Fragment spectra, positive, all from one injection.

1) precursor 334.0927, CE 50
m/z 208.005: 4, 196.076: 6 = C13H10NO+, 184.076: 6 = C12H10NO+, 183.010: 13, 171.092: 13, 170.060: 5 = C11H8NO+, 165.000: 4, 147.134: 3, 144.081: 5 = C10H10N+, 141.018: 3, 132.081: 3, 130.065: 100 = C9H8N+, 129.057: 3, 109.065: 8 = C7H9O+, 95.013: 3, 85.029: 4, 84.960: 6, 56.965: 4.
Ion formula probably C16H16NO7+.

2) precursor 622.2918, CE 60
m/z 600.482: 6, 581.483: 6, 531.545: 6, 525.112: 6, 458.720: 7, 416.013: 6, 367.194: 6, 338.724: 6, 294.763: 6, 193.059: 7, 188.235: 6, 140.082: 6, 103.039: 100 = C4H7O3+, 95.013: 7 = C5H3O2+, 89.060: 54 = C4H9O2+, 87.044: 40 = C4H7O2+, 70.065: 8, 59.049: 11 = C3H7O+.
Ion C24H48NO17+, likely [M+NH4]+ of C24H44O17; structure open. A better scan would help confirm this.
Ranked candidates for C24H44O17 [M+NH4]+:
- O=C(COCCOCCOCCOCCOCCOCCOCCOCCO)OC1OC(C(=O)O)C(O)C(O)C1O (in silico) 12%
- none of these 88%

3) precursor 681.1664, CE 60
m/z 373.056: 49 = C18H13O9+, 359.076: 16, 329.030: 73 = C16H9O8+, 321.017: 15, 315.050: 56 = C16H11O7+, 303.007: 14, 301.126: 24, 289.027: 18, 287.146: 12, 285.004: 86, 276.991: 14, 271.024: 100, 257.099: 22, 243.120: 15, 240.977: 54, 226.998: 88, 214.961: 11, 200.982: 27.
Ion formula probably C30H33O18+. A better scan would help confirm this.

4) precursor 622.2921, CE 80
m/z 571.041: 6, 538.915: 6, 449.014: 6, 422.392: 6, 391.212: 6, 339.226: 7, 254.791: 7, 220.940: 6, 178.228: 19, 103.039: 100 = C4H7O3+, 95.013: 22 = C5H3O2+, 89.060: 43 = C4H9O2+, 87.044: 49 = C4H7O2+, 85.028: 12 = C4H5O2+, 73.028: 8 = C3H5O2+, 70.065: 6, 69.034: 7 = C4H5O+, 59.049: 14 = C3H7O+.
Ion C24H48NO17+, likely [M+NH4]+ of C24H44O17; structure open. A better scan would help confirm this.
Ranked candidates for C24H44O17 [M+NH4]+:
- O=C(COCCOCCOCCOCCOCCOCCOCCOCCO)OC1OC(C(=O)O)C(O)C(O)C1O (in silico) 12%
- none of these 88%

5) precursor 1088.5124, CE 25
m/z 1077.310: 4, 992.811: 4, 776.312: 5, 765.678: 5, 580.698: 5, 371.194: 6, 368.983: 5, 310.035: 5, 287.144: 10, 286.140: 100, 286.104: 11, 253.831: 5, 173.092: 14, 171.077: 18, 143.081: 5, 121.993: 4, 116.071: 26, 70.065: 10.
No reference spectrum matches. Formula: undetermined. By mass alone: 173.092 C7H13N2O3+, 171.077 C7H11N2O3+, 116.071 C5H10NO2+, 70.065 C4H8N+.

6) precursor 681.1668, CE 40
m/z 505.134: 100 = C24H25O12+, 461.108: 44 = C22H21O11+, 435.085: 15, 417.081: 27, 391.060: 15, 373.056: 35 = C18H13O9+, 359.076: 11 = C18H15O8+, 347.032: 7, 345.152: 11, 331.174: 5, 329.030: 25 = C16H9O8+, 315.050: 16 = C16H11O7+, 301.126: 40, 287.146: 8, 285.004: 21, 271.024: 29, 257.099: 9, 226.997: 8.
Ion formula probably C30H33O18+. A better scan would help confirm this.

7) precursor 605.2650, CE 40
m/z 404.693: 3, 404.661: 4, 398.099: 3, 301.113: 4 = C10H21O10+, 253.067: 4, 231.960: 3, 224.268: 3, 178.228: 11, 167.114: 4, 147.065: 5 = C6H11O4+, 133.086: 22 = C6H13O3+, 131.070: 11 = C6H11O3+, 103.075: 4, 103.039: 100 = C4H7O3+, 89.060: 70 = C4H9O2+, 87.044: 36 = C4H7O2+, 59.049: 6 = C3H7O+, 57.982: 3.
Ion formula probably C24H45O17+. This ion alone may not settle the call.

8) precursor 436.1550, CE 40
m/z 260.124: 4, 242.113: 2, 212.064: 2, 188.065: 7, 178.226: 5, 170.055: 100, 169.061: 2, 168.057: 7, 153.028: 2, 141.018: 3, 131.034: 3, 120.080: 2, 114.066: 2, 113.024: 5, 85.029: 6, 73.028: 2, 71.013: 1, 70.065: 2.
Ion formula probably C19H29ClNO8+. The selected precursor is its M+2 isotope peak.

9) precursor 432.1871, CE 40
m/z 383.938: 5, 324.763: 6, 319.090: 8, 302.161: 6 = C14H24NO6+, 267.945: 5, 256.133: 12 = C16H18NO2+, 256.096: 20, 250.038: 9, 235.282: 5, 234.177: 5, 198.887: 6, 175.112: 100 = C12H15O+, 173.157: 6, 157.101: 9 = C12H13+, 141.019: 8 = C6H5O4+, 114.066: 7, 85.028: 10 = C4H5O2+, 78.887: 4.
Ion formula probably C19H30NO10+.

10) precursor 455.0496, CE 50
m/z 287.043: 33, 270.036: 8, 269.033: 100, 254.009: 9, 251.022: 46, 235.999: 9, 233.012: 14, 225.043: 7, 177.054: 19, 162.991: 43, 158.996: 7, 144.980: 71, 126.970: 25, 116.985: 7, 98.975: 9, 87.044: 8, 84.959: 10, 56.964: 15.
Reads as metal adduct ion.

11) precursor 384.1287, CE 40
m/z 355.863: 3, 344.662: 3, 339.171: 5, 208.132: 4, 208.097: 85 = C11H14NO3+, 190.086: 4 = C11H12NO2+, 189.016: 3, 186.917: 3, 176.070: 4 = C10H10NO2+, 162.197: 3, 109.999: 3, 87.044: 3, 81.935: 3, 81.034: 100 = C5H5O+, 58.947: 2, 55.054: 2.
Ion formula probably C17H22NO9+.

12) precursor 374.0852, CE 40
m/z 276.073: 5 = C10H14NO8+ loss of C6H3Na, 253.039: 5, 232.082: 6 = C9H14NO6+, 229.057: 5, 228.019: 7, 217.074: 6, 214.071: 5 = C9H12NO5+, 199.064: 7, 198.053: 100 = C10H9NNaO2+, 144.077: 5, 130.109: 5, 130.065: 18 = C9H8N+, 114.066: 5, 107.049: 7 = C7H7O+, 93.070: 7 = C7H9+, 86.096: 9 = C5H12N+, 85.029: 33 = C4H5O2+, 53.069: 4.
Ion C16H17NNaO8+, likely [M+Na]+ of C16H17NO8; structure open. A better scan would help confirm this.

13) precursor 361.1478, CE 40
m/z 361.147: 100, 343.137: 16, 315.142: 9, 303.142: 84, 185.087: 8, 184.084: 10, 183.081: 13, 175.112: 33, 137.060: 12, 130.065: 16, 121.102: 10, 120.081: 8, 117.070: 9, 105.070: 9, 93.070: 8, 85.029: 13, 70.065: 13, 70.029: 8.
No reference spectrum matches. Formula: undetermined. Losses from the precursor: H2O to 343.137, CH2O2 to 315.142. By mass alone: 130.065 C9H8N+, 121.102 C9H13+, 120.081 C8H10N+, 117.070 C9H9+, 105.070 C8H9+, 93.070 C7H9+, 85.029 C4H5O2+, 70.065 C4H8N+, 70.029 C3H4NO+.

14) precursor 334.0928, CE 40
m/z 308.899: 3, 252.032: 11, 232.930: 3, 226.017: 4, 224.071: 3, 208.006: 7, 196.076: 6 = C13H10NO+, 184.076: 5 = C12H10NO+, 183.011: 14, 182.027: 3, 170.061: 7 = C11H8NO+, 165.001: 5, 158.060: 4, 144.081: 3, 141.019: 3, 130.065: 100 = C9H8N+, 109.065: 5 = C7H9O+, 85.029: 3.
Ion formula probably C16H16NO7+.

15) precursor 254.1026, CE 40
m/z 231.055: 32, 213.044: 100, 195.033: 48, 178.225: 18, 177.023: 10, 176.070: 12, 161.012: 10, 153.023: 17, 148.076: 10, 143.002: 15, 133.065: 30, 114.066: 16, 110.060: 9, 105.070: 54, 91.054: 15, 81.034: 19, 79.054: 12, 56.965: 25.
Ion formula probably C12H16NO5+. Some main peaks are unassigned, so the spectrum may be mixed.

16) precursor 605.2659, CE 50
m/z 590.187: 6, 584.054: 7, 541.462: 6, 388.060: 7, 256.786: 7, 233.067: 6 = C9H13O7+, 201.216: 6, 186.978: 6, 133.086: 7 = C6H13O3+, 126.042: 7, 111.031: 7, 103.039: 100 = C4H7O3+, 89.060: 51 = C4H9O2+, 87.044: 37 = C4H7O2+, 70.065: 7, 63.085: 5, 62.974: 6, 59.970: 8.
Ion formula probably C24H45O17+. This ion alone may not settle the call.

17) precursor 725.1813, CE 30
m/z 560.874: 4, 544.982: 4, 498.939: 5, 474.302: 4, 466.841: 4, 391.113: 6, 374.086: 9 = C16H17NNaO8+, 373.104: 8 = C18H17N2O7+, 303.688: 5, 274.763: 4, 255.070: 4, 249.915: 4, 199.022: 4 = C6H8NaO6+, 198.053: 100 = C10H9NNaO2+, 109.002: 4, 107.049: 4 = C7H7O+, 82.928: 4, 63.905: 4.
Ion formula probably C32H34N2NaO16+. A better scan would help confirm this.
Ranked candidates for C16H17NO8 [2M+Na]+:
- Indolylacetylglucuronide, O=C(Cc1c[nH]c2ccccc12)OC1OC(C(=O)O)C(O)C(O)C1O 26%
- none of these 74%

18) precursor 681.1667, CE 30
m/z 681.166: 4 = C30H33O18+ (precursor), 663.156: 2, 551.412: 1, 547.144: 2, 505.134: 100 = C24H25O12+, 461.106: 8, 447.093: 1, 435.086: 4, 417.078: 4, 391.059: 3, 373.054: 1, 329.030: 2, 301.126: 5, 285.002: 1, 279.131: 1, 271.024: 3, 97.880: 1, 91.068: 1.
Ion formula probably C30H33O18+.

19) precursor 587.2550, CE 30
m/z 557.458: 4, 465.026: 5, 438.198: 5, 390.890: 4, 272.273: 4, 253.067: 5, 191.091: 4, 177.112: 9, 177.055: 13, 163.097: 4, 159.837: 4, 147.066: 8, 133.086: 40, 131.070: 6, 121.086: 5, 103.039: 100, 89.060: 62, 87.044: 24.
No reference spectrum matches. Formula: undetermined. By mass alone: 147.066 C6H11O4+, 133.086 C6H13O3+, 131.070 C6H11O3+, 103.039 C4H7O3+, 89.060 C4H9O2+, 87.044 C4H7O2+.

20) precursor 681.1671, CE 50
m/z 505.135: 24 = C24H25O12+, 461.108: 32 = C22H21O11+, 417.082: 47 = C20H17O10+, 403.102: 16 = C20H19O9+, 391.059: 16, 373.056: 90 = C18H13O9+, 359.076: 24 = C18H15O8+, 345.152: 15, 329.030: 100 = C16H9O8+, 315.050: 56 = C16H11O7+, 301.126: 77, 287.147: 20, 285.003: 69, 271.024: 92, 257.100: 36, 243.121: 16, 240.977: 37, 226.998: 59.
Ion formula probably C30H33O18+. A better scan would help confirm this.

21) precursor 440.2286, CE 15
m/z 440.228: 100 = C22H34NO8+ (precursor), 264.196: 7 = C16H26NO2+, 264.124: 1 = C14H18NO4+, 58.065: 3 = C3H8N+.
Ion C22H34NO8+, likely [M+H]+ of C22H33NO8; structure open.
Ranked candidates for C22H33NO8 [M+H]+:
- CN(C)CC(c1ccc(OC2OC(C(=O)O)C(O)C(O)C2O)cc1)C1(O)CCCCC1 50%
- none of these 50%

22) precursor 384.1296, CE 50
m/z 344.211: 2, 342.249: 2, 217.228: 2, 208.097: 21 = C11H14NO3+, 85.028: 3, 81.070: 3, 81.034: 100 = C5H5O+, 71.073: 2, 53.039: 3.
Ion formula probably C17H22NO9+. A better scan would help confirm this.

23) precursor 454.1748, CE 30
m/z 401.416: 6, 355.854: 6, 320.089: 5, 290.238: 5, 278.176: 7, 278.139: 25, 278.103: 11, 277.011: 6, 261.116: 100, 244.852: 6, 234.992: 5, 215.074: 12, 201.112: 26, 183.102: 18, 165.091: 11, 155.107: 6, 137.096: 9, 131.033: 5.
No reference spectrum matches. Formula: undetermined. By mass alone: 155.107 C9H15O2+, 137.096 C9H13O+.

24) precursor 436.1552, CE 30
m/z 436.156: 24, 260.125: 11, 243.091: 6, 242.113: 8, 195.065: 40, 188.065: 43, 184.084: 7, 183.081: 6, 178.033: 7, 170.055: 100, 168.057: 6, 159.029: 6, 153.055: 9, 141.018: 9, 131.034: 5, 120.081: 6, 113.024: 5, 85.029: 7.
Ion formula probably C19H29ClNO8+. The selected precursor is its M+2 isotope peak.

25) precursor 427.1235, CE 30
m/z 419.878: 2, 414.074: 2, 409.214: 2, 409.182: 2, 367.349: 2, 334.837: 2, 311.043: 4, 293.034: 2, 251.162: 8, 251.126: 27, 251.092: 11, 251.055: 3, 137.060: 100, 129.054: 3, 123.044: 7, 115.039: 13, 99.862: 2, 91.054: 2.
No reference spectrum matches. Formula: undetermined. Losses from the precursor: C6H8O6 to 251.092. By mass alone: 123.044 C7H7O2+, 115.039 C5H7O3+.

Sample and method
Species named by the depositors: Homo sapiens
Dataset: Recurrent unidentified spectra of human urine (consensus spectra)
